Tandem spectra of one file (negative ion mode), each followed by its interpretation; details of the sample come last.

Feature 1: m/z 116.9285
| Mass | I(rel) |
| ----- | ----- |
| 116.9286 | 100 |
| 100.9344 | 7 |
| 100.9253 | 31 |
Reads as inorganic or metal-containing ion. A better scan would help confirm this. Observed at 635 s.

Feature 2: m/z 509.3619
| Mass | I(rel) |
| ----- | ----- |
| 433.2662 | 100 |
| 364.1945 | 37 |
Best ion formula, uncertain: C33H49O4-. A better scan would help confirm this. Much of the strong signal is not assigned to this ion. Observed at 635 s.

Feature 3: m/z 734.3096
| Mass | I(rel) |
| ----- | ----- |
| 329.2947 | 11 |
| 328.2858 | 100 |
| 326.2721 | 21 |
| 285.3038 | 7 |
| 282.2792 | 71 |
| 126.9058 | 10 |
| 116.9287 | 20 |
Ranked ion formulas (unconfirmed): C42H44N3O9- (79% of fragment height). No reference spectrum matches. Observed at 639 s.

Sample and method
Sample origin: Asparagopsis taxiformis
Instrument: Bruker timsTOF
Study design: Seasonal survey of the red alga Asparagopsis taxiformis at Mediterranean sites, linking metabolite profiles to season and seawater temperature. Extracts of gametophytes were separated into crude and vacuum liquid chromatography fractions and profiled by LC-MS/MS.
Sample metadata: material: gametophyte thalli; site: no; temp: no; sample source: sample; chromatography: Reversed phase; Phenomenex Kinetex C18 (50 x 2.1mm,1.7um)
Dataset: Seasonal Signatures in Asparagopsis taxiformis (Rhodophyta) Holobiont: Linking Epiphytic Microbial Communities, Metabolite Profiles, and Bioactivity
Repository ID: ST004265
